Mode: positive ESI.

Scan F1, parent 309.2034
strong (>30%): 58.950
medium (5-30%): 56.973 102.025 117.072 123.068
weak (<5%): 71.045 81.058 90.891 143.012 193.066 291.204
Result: Ion formula probably C16H30NaO4+. Another ion of the same compound would help confirm this. Some main peaks are unassigned, so the spectrum may be mixed. RT = 5.0 min

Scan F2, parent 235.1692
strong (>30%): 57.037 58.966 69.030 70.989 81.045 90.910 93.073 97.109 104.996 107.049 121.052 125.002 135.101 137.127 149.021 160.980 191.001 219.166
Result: Ion formula probably C15H23O2+. Some main peaks are unassigned, so the spectrum may be mixed. RT = 5.0 min

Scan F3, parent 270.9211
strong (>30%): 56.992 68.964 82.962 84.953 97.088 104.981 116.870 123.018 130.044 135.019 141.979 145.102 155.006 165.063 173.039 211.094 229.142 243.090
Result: Not annotated. RT = 5.0 min

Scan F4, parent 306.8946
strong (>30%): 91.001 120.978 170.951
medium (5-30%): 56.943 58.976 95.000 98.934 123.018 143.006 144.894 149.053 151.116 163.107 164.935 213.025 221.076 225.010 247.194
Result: No annotation. RT = 5.0 min

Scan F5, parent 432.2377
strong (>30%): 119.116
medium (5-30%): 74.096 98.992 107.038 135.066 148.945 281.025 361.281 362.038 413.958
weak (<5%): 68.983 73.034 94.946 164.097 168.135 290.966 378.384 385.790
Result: No confident match or formula. RT = 5.0 min

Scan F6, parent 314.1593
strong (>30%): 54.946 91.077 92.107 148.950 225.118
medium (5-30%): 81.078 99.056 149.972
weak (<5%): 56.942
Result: Ion formula probably C15H24NO6+. This scan alone may not settle the call. Some main peaks are unassigned, so the spectrum may be mixed. RT = 5.0 min

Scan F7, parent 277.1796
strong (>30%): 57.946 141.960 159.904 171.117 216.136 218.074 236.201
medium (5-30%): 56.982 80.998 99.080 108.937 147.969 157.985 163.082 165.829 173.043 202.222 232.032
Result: Main product ions: 171.117 C13H15+, 99.080 C6H11O+. Ion formula probably C17H25O3+. Some main peaks are unassigned, so the spectrum may be mixed. RT = 5.0 min

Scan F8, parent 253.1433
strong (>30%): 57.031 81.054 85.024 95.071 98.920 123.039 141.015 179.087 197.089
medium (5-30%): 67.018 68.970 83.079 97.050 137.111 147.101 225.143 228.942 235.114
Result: No confident match or formula. RT = 5.0 min

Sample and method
Source: Homo sapiens
MS platform: Orbitrap Eclipse
Method: MS/MS in quadrupole linear ion trap
Material: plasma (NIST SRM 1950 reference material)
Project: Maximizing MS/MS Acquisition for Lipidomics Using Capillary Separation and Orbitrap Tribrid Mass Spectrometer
